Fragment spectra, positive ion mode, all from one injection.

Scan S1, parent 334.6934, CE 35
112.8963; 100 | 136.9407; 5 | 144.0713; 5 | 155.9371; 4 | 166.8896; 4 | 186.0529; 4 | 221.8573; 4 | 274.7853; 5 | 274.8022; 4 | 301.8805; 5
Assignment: Reads as inorganic or metal-containing ion. Eluted at 1327 s.

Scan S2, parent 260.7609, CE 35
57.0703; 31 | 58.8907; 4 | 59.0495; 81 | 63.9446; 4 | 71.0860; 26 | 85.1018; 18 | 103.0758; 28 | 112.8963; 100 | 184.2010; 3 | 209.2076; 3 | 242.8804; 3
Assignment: Formula: undetermined. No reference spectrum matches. The spectrum may be mixed. Eluted at 1327 s.

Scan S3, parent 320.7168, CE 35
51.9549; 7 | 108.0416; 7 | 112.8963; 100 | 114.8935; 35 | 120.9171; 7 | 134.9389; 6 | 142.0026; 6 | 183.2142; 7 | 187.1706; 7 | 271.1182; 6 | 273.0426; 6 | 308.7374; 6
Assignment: Reads as inorganic or metal-containing ion. A better scan would help confirm this. Eluted at 1329 s.

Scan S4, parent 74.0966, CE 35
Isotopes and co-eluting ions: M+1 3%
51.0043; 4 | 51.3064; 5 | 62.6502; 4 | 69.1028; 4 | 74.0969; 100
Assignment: The ion is C4H12N+. A better scan would help confirm this. Eluted at 1326 s.

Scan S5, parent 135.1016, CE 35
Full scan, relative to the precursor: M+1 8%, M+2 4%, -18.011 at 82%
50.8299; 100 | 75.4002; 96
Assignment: The ion is C6H15O3+. A better scan would help confirm this. Much of the strong signal is not assigned to this ion. Eluted at 1327 s.

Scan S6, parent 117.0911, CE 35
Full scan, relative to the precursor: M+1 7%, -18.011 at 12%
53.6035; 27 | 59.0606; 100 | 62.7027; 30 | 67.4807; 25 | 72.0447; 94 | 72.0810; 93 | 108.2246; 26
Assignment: Tentative composition C6H13O2+. Possibly formed in the source. Much of the strong signal is not assigned to this ion. Eluted at 1329 s.

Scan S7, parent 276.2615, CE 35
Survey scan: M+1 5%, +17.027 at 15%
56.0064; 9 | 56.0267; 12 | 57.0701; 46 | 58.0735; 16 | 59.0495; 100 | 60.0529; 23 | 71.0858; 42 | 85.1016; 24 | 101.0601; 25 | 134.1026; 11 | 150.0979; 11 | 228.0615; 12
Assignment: C16H35O3+; most likely C16H34O3 as [M+H]+. No structure assigned. What was isolated is the M+1 isotope of that ion. Eluted at 1326 s.

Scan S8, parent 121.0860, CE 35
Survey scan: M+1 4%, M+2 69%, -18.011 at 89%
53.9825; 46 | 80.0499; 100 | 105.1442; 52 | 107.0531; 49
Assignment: Tentative composition C5H13O3+. Much of the strong signal is not assigned to this ion. Eluted at 1328 s.

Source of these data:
Sample origin: Vibrio cholerae
Acquired on: Thermo Fusion Orbitrap
Strain: N16961 background
Material: bacterial cells
Method: hilic pos
This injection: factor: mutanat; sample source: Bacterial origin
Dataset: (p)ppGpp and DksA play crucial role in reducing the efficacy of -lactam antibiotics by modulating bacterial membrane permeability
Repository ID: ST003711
